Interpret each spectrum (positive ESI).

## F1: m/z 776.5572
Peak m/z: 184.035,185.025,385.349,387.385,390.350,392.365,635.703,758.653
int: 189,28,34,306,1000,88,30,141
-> The ion is C45H79NO7P+. A better scan would help confirm this. Retention time: 57.3 min.

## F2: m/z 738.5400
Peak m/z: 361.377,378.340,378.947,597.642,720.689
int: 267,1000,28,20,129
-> The ion is C42H77NO7P+. Class: Glycerophospholipids. A better scan would help confirm this. Retention time: 57.0 min.

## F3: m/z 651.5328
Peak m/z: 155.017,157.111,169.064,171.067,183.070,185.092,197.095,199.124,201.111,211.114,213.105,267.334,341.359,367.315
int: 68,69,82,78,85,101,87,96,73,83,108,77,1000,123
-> The ion is C43H71O4+. A better scan would help confirm this. Some main peaks are unassigned, so the spectrum may be mixed. Retention time: 50.2 min.

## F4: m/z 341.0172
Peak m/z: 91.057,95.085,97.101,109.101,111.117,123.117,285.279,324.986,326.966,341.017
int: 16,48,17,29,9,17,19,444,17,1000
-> Small ions: 109.101 C8H13+, 95.085 C7H11+. Candidate ion formulas, none certain: C10H15O9P2+, score 0.49. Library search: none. Retention time: 50.1 min.

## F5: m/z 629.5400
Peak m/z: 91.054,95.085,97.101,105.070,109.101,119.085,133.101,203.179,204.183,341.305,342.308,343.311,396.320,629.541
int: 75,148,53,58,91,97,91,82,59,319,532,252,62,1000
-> Ion formula probably C41H71O4+. Class: Glycerolipids. What was isolated is the M+2 isotope of that ion. Retention time: 56.8 min.

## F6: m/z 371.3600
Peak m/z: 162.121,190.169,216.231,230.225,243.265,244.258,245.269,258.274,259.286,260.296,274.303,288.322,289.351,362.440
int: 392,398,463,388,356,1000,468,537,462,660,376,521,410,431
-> No formula scored well. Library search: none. Retention time: 51.2 min.

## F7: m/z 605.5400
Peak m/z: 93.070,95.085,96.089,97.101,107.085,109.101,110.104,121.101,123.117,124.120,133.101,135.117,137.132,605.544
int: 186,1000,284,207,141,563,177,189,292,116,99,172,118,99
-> Small ions: 137.132 C10H17+, 135.117 C10H15+, 133.101 C10H13+, 123.117 C9H15+, 121.101 C9H13+, 109.101 C8H13+, 107.085 C8H11+, 97.101 C7H13+, 95.085 C7H11+, 93.070 C7H9+. No formula scored well. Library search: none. Retention time: 49.5 min.

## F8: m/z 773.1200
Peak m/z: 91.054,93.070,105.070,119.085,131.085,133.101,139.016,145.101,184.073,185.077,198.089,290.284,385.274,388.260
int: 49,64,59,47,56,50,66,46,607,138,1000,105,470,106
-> Small ions: 131.085 C10H11+, 105.070 C8H9+, 93.070 C7H9+. No formula scored well. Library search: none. Retention time: 52.6 min.

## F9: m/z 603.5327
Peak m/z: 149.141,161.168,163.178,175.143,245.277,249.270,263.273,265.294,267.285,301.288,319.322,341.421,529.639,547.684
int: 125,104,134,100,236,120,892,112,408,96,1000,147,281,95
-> Ion formula probably C39H71O4+. Some main peaks are unassigned, so the spectrum may be mixed. Retention time: 50.3 min.

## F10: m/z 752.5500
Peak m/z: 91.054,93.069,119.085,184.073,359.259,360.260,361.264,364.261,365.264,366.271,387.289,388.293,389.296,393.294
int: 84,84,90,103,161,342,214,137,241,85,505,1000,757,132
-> Small ions: 119.085 C9H11+, 93.069 C7H9+, 91.054 C7H7+. No formula scored well. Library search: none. Retention time: 56.7 min.

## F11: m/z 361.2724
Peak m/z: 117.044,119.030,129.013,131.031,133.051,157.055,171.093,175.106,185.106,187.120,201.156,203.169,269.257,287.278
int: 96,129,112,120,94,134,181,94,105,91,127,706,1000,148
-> Ion formula probably C23H37O3+. Some main peaks are unassigned, so the spectrum may be mixed. Retention time: 58.4 min.

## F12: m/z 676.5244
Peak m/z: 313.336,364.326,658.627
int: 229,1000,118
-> The ion is C37H75NO7P+. A better scan would help confirm this. Retention time: 57.6 min.

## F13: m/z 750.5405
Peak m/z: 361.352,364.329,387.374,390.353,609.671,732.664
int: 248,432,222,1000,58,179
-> The ion is C43H77NO7P+. A better scan would help confirm this. Retention time: 55.6 min.

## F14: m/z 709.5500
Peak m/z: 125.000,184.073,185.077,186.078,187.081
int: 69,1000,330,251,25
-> Candidate ion formulas, none certain: C37H78N2O8P+, score 0.09. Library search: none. Retention time: 51.9 min.

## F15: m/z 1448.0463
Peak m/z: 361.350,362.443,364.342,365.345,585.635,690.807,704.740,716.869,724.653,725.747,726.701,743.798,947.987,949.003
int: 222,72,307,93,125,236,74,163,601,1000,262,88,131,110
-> Ion formula probably C82H149N2O14P2+. This ion alone may not settle the call. Some main peaks are unassigned, so the spectrum may be mixed. Retention time: 55.4 min.

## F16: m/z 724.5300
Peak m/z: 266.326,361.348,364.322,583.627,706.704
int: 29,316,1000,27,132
label: -,C25H45O+,C23H42NO2+,-,-
-> The ion is C41H75NO7P+. A better scan would help confirm this. Retention time: 56.4 min.

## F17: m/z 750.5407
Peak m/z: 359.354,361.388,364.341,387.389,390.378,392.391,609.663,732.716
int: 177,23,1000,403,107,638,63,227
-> The ion is C43H77NO7P+. A better scan would help confirm this. Some main peaks are unassigned, so the spectrum may be mixed. Retention time: 56.7 min.

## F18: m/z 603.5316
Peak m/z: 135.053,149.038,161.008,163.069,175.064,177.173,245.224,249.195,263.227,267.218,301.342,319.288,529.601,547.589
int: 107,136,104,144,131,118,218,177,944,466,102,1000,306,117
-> The ion is C39H71O4+. A better scan would help confirm this. Some main peaks are unassigned, so the spectrum may be mixed. Retention time: 57.1 min.

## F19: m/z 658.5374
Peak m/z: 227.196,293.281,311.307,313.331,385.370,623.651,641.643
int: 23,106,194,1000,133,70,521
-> The ion is C41H72NO5+. A better scan would help confirm this. Retention time: 58.2 min.

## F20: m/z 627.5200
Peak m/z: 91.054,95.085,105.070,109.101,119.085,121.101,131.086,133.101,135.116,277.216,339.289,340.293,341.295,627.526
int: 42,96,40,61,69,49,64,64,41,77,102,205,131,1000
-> Small ions: 135.116 C10H15+, 133.101 C10H13+, 131.086 C10H11+, 121.101 C9H13+, 119.085 C9H11+, 109.101 C8H13+, 105.070 C8H9+, 95.085 C7H11+, 91.054 C7H7+. Possible markers: 91.054 (benzyl or tropylium). No formula scored well. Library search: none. Retention time: 54.1 min.

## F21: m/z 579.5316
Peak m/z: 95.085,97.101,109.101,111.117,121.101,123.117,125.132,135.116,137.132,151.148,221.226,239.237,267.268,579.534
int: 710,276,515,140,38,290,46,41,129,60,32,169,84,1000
label: C7H11+,C7H13+,C8H13+,C8H15+,C9H13+,C9H15+,C9H17+,C10H15+,C10H17+,C11H19+,C16H29+,C16H31O+,C18H35O+,C37H71O4+ precursor
-> Ion formula probably C37H71O4+. Retention time: 51.3 min.

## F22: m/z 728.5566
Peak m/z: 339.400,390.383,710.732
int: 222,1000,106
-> A weak lead: PE 36:1, C41H80NO8P, [M+H-H2O]+. Retention time: 58.2 min.

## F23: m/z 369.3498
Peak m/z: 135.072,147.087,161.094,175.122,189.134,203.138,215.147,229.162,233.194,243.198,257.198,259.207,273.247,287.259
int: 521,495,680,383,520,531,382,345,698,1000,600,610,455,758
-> The ion is C27H45+. A better scan would help confirm this. Some main peaks are unassigned, so the spectrum may be mixed. Retention time: 51.1 min.

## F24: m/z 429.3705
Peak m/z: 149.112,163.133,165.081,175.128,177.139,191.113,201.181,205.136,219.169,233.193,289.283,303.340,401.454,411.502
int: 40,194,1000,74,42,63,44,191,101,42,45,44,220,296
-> The ion is C29H49O2+. A better scan would help confirm this. Some main peaks are unassigned, so the spectrum may be mixed. Retention time: 56.8 min.

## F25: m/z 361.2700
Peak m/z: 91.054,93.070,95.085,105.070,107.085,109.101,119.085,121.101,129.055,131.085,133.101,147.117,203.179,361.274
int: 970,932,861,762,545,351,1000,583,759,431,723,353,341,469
label: C7H7+,C7H9+,C7H11+,C8H9+,C8H11+,C8H13+,C9H11+,C9H13+,C6H9O3+,C10H11+,C10H13+,C11H15+,C15H23+ (loss of C8H14O3),C23H37O3+ precursor
-> Ion formula probably C23H37O3+. Retention time: 55.5 min.

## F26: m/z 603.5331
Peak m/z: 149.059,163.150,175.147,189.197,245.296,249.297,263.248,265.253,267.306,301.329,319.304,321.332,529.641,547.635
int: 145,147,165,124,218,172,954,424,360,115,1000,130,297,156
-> Ion formula probably C39H71O4+. Some main peaks are unassigned, so the spectrum may be mixed. Retention time: 49.2 min.

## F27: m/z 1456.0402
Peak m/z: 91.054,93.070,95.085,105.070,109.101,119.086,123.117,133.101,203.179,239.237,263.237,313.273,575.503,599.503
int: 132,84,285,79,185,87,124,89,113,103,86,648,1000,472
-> Small ions: 133.101 C10H13+, 123.117 C9H15+, 119.086 C9H11+, 109.101 C8H13+, 105.070 C8H9+, 95.085 C7H11+, 93.070 C7H9+, 91.054 C7H7+. No formula scored well. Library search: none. Retention time: 53.7 min.

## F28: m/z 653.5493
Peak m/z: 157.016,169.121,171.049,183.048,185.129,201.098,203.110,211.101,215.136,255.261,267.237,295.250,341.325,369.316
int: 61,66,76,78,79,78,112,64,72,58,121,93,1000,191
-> The ion is C43H73O4+. A better scan would help confirm this. Some main peaks are unassigned, so the spectrum may be mixed. Retention time: 57.9 min.

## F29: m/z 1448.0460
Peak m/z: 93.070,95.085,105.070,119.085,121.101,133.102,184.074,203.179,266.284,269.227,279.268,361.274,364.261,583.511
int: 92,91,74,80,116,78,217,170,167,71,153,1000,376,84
label: C7H9+,C7H11+,C8H9+,C9H11+,C9H13+,C10H13+,C5H15NO4P+,C15H23+,C18H36N+,-,C19H35O+,C23H37O3+,C18H39NO4P+,-
-> A weak lead: PE O-36:5, C41H74NO7P, [2M+H]+. This ion alone may not settle the call. Retention time: 55.4 min.

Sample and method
Source: Papio anubis
MS platform: LTQ Orbitrap Velos (Thermo Scientific)
Preparation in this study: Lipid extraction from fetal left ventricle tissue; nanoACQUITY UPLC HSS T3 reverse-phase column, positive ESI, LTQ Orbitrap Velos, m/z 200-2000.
Study design: Study of how moderate maternal nutrient restriction causing intrauterine growth restriction affects fetal baboon cardiac tissue. Lipidomics of fetal heart tissue was done, with fetuses from control-fed or 70% diet-restricted mothers.
Material: fetal cardiac tissue
Project: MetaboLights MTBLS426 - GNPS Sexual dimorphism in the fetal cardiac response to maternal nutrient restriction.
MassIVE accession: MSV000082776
